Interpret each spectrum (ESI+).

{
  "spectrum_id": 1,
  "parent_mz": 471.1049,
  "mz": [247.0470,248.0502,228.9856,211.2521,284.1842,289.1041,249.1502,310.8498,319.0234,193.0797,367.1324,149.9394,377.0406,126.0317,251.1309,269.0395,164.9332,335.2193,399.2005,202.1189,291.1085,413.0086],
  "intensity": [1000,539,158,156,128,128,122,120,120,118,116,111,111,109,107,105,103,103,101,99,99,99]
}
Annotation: Best ion formula, uncertain: C26H16N4NaO4+. This scan alone may not settle the call. (p = 0.87). Eluted at 4.7 min.
Peak formulas, by exact mass: 126.0317 C7H5NNa+

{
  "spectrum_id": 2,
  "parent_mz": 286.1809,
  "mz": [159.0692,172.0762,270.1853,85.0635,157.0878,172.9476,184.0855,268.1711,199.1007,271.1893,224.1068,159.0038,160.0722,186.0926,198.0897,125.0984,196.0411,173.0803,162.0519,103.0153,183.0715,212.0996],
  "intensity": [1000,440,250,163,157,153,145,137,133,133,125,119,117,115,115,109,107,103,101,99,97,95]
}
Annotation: Ion C18H24NO2+, likely [M+H]+ of C18H23NO2; structure open. Likely class: Quinolines and derivatives. (p = 0.79). Eluted at 5.1 min.
Peak formulas, by exact mass: 85.0635 C5H9O+ | 172.0762 C11H10NO+ | 186.0926 C12H12NO+ | 198.0897 C13H12NO+ (C5H12O lost) | 224.1068 C15H14NO+ (C3H10O lost) | 268.1711 C18H22NO+ (H2O lost)

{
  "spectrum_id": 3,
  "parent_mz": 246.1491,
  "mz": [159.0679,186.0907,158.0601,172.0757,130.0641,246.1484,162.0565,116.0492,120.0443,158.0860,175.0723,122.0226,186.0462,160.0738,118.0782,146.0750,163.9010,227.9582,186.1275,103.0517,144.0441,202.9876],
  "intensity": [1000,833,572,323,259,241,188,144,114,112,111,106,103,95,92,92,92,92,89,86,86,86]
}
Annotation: Ion C15H20NO2+, likely [M+H]+ of C15H19NO2; structure open. Likely class: Quinolines and derivatives. (p = 0.80). Eluted at 5.1 min.
Structure candidates for C15H19NO2 [M+H]+, most likely first: 2-(4-ethoxybutyl)-1H-quinolin-4-one, CCOCCCCc1cc(=O)c2ccccc2[nH]1 (0.19) | CCCC(O)Cc1[nH]c2ccccc2c(=O)c1C (in silico) (0.03) | something else (0.78)
Peak formulas, by exact mass: 116.0492 C8H6N+ | 120.0443 C7H6NO+ | 122.0226 C6H4NO2+ | 130.0641 C9H8N+ | 144.0441 C9H6NO+ | 158.0601 C10H8NO+ (C5H12O lost) | 172.0757 C11H10NO+ (C4H10O lost) | 186.0907 C12H12NO+ (C3H8O lost) | 186.1275 C13H16N+ (C2H4O2 lost) | 246.1484 C15H20NO2+ precursor

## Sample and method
Source given for the study: Homo sapiens
Instrument: maXis
Preparation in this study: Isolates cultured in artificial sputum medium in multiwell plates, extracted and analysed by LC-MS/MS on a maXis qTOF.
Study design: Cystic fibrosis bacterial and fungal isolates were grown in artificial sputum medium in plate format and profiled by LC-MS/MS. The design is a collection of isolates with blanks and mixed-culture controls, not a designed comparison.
Medium: artificial sputum medium
Material: culture
Project: CF Strains ASM Media
Tags: Cystic Fibrosis, isolates, pathogen
